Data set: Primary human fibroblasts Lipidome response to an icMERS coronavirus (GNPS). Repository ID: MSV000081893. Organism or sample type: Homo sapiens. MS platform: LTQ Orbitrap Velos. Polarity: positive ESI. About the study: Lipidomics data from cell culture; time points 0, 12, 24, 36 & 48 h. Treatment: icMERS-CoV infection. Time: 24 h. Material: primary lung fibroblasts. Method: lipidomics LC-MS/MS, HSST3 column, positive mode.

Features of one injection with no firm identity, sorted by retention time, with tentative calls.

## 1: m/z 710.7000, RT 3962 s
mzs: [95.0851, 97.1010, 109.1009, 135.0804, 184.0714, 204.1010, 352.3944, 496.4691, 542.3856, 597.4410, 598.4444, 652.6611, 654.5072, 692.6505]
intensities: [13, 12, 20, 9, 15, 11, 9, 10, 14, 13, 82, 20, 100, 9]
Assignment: Small ions: 109.1009 C8H13+, 97.1010 C7H13+, 95.0851 C7H11+. No formula scored well. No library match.

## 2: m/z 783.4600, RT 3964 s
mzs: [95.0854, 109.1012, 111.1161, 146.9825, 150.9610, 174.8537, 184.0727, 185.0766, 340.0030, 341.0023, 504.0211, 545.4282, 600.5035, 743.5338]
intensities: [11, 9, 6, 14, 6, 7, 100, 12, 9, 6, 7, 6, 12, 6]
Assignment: Small ions: 111.1161 C8H15+, 109.1012 C8H13+, 95.0854 C7H11+. No formula scored well. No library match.

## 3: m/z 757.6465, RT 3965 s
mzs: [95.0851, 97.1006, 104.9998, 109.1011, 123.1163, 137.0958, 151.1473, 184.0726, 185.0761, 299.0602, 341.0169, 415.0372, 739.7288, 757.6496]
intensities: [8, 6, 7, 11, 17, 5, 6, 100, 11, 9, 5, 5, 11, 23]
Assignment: Small ions: 123.1163 C9H15+, 109.1011 C8H13+, 97.1006 C7H13+, 95.0851 C7H11+. No formula scored well. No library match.

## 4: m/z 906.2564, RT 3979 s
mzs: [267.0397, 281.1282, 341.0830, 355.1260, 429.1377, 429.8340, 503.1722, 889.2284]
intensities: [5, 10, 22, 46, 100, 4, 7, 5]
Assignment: Reads as siloxane background ion. This scan alone may not settle the call. (p = 0.93)

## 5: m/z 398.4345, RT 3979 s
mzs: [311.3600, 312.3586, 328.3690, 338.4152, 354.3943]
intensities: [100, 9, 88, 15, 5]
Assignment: Tentative composition C26H56NO+. This scan alone may not settle the call.

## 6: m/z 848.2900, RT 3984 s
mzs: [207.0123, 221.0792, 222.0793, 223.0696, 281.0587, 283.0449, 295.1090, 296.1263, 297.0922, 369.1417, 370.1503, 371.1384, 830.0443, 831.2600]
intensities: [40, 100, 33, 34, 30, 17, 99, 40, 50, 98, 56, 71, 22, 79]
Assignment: Reads as siloxane background ion. This scan alone may not settle the call. (p = 0.93)

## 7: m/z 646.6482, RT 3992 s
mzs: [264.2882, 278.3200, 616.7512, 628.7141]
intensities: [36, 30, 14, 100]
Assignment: Composition C43H84NO2+; not identified further. This scan alone may not settle the call. Some main peaks are unassigned, so the spectrum may be mixed.

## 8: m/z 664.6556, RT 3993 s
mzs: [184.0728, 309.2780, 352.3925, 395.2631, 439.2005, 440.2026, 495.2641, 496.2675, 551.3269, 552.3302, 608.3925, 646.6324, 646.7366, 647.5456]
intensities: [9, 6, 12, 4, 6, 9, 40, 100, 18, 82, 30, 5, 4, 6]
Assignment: Tentative composition C43H86NO3+. Some main peaks are unassigned, so the spectrum may be mixed.

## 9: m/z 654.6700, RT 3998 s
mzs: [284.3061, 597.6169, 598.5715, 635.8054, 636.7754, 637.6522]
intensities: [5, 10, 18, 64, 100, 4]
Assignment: Reads as inorganic or metal-containing ion. (p = 0.80)

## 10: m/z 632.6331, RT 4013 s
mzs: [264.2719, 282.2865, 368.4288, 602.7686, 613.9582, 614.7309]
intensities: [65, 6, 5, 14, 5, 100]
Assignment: Composition C42H82NO2+; not identified further. This scan alone may not settle the call. Some main peaks are unassigned, so the spectrum may be mixed.

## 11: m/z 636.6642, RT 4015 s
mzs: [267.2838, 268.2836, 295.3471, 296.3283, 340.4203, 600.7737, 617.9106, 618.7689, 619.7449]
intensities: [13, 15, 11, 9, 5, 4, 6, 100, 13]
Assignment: Composition C42H86NO2+; not identified further. This scan alone may not settle the call.

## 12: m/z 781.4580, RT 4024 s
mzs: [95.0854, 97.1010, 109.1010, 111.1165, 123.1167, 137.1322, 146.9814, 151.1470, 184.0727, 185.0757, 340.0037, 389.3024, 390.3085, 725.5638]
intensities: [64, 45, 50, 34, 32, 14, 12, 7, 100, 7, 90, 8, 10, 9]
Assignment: Small ions: 137.1322 C10H17+, 123.1167 C9H15+, 111.1165 C8H15+, 109.1010 C8H13+, 97.1010 C7H13+, 95.0854 C7H11+. No formula scored well. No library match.

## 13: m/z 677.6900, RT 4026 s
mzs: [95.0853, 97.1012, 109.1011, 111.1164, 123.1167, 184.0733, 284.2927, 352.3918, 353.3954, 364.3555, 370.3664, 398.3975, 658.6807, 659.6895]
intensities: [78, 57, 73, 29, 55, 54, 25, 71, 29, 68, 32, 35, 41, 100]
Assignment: Small ions: 123.1167 C9H15+, 111.1164 C8H15+, 109.1011 C8H13+, 97.1012 C7H13+, 95.0853 C7H11+. No formula scored well. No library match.

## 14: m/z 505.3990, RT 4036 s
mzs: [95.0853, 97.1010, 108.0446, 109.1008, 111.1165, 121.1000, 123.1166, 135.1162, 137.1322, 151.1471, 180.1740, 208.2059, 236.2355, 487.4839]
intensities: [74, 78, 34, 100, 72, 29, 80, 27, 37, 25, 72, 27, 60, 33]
annotation: ["C7H11+", "C7H13+", "C6H6NO+", "C8H13+", "C8H15+", "C9H13+", "C9H15+", "C10H15+", "C10H17+", "C11H19+", "C12H22N+", "C14H26N+", "C16H30N+", null]
Assignment: Tentative composition C30H53N2O4+. (p = 0.59)

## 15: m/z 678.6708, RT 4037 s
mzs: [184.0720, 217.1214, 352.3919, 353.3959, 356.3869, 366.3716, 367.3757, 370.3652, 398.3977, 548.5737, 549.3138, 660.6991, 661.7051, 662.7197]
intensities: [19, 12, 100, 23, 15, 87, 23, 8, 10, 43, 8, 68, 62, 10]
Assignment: No formula scored well. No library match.

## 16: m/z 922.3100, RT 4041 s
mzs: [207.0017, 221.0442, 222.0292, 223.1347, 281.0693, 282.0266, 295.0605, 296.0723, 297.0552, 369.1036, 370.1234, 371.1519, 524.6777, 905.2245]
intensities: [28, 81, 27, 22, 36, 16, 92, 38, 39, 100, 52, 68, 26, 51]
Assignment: Reads as siloxane background ion. This scan alone may not settle the call. (p = 0.93)

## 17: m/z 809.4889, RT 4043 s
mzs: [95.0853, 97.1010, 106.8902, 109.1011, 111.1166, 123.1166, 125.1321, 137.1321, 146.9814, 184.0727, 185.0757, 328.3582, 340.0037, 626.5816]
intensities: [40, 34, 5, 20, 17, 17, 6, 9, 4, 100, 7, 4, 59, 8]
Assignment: Small ions: 137.1321 C10H17+, 125.1321 C9H17+, 123.1166 C9H15+, 111.1166 C8H15+, 109.1011 C8H13+, 97.1010 C7H13+, 95.0853 C7H11+. No formula scored well. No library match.

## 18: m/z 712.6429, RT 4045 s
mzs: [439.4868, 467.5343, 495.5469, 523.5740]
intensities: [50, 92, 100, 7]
annotation: ["C30H63O+", null, "C34H71O+", null]
Assignment: Tentative composition C43H86NO6+. (p = 0.65)

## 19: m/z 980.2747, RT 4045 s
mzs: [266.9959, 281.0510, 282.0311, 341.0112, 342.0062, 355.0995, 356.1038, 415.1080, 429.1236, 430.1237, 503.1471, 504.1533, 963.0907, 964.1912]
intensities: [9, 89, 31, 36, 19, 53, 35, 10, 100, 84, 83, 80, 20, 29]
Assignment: Reads as siloxane background ion. This scan alone may not settle the call. (p = 0.93)

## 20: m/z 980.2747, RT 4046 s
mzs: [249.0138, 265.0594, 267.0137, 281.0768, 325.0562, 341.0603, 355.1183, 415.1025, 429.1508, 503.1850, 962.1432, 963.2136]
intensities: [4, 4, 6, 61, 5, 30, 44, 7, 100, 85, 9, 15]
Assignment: Reads as siloxane background ion. This scan alone may not settle the call. (p = 0.93)

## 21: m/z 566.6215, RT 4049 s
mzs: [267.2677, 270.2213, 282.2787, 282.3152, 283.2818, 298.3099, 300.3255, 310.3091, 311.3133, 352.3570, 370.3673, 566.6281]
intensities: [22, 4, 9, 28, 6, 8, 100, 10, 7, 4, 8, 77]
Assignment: Candidate ion formulas, none certain: C38H80NO+ (73% of fragment height). The first would be C38H79NO as [M+H]+. Assuming C38H80NO+: main product ions: 300.3255 C19H42NO+, 298.3099 C19H40NO+, 282.3152 C19H40N+, 267.2677 C18H35O+. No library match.

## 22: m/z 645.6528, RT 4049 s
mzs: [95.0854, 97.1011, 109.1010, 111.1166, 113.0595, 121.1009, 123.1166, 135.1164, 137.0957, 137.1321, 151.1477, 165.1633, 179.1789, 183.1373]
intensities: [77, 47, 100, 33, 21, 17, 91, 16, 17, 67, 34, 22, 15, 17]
annotation: ["C7H11+", "C7H13+", "C8H13+", "C8H15+", "C6H9O2+", "C9H13+", "C9H15+", "C10H15+", "C9H13O+", "C10H17+", "C11H19+", "C12H21+", "C13H23+", "C11H19O2+"]
Assignment: Tentative composition C44H85O2+. (p = 0.64)

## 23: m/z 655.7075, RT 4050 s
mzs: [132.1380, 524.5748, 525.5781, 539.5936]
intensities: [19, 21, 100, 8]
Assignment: Reads as inorganic or metal-containing ion. (p = 0.80)

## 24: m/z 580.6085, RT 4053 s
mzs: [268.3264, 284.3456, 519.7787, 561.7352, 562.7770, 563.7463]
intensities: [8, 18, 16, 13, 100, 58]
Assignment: Reads as inorganic or metal-containing ion. This scan alone may not settle the call. (p = 0.78)

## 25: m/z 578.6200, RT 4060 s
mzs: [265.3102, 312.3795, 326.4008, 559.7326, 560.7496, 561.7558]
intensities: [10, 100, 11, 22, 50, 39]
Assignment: Tentative composition C39H80NO+. This scan alone may not settle the call.

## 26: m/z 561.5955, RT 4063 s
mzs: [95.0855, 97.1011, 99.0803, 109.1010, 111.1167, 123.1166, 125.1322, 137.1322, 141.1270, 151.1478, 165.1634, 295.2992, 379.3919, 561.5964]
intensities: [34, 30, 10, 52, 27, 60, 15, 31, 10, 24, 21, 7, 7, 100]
annotation: ["C7H11+", "C7H13+", "C6H11O+", "C8H13+", "C8H15+", "C9H15+", "C9H17+", "C10H17+", "C9H17O+", "C11H19+", "C12H21+", "C20H39O+", "C26H51O+", "precursor"]
Assignment: Tentative composition C39H77O+. (p = 0.57).
Possible structures for C39H76O [M+H]+ (probability): nonatriacont-30-en-2-one, CCCCCCCCC=CCCCCCCCCCCCCCCCCCCCCCCCCCCCC(C)=O 0.35; other 0.65

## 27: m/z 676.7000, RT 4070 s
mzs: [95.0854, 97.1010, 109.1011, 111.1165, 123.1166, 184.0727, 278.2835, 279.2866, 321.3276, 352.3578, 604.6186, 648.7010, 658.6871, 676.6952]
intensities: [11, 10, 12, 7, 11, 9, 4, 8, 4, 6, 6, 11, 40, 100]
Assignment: Precursor loses H2O to 658.6871. Candidate ion formulas, none certain: C45H90NO2+ (79% of fragment height). Assuming C45H90NO2+: main product ions: 658.6871 C45H88NO+, 648.7010 C44H90NO+, 352.3578 C23H46NO+, 278.2835 C19H36N+, 123.1166 C9H15+, 111.1165 C8H15+, 109.1011 C8H13+, 97.1010 C7H13+, 95.0854 C7H11+. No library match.

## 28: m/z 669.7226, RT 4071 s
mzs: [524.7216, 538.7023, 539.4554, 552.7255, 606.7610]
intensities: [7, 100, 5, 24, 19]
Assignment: Reads as inorganic or metal-containing ion. (p = 0.80)

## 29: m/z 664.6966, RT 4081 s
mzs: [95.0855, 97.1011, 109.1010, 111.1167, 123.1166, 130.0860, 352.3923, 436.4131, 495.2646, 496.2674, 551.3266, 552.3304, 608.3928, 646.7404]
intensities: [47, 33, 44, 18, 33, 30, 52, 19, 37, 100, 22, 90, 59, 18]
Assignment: Tentative composition C44H90NO2+. This scan alone may not settle the call.
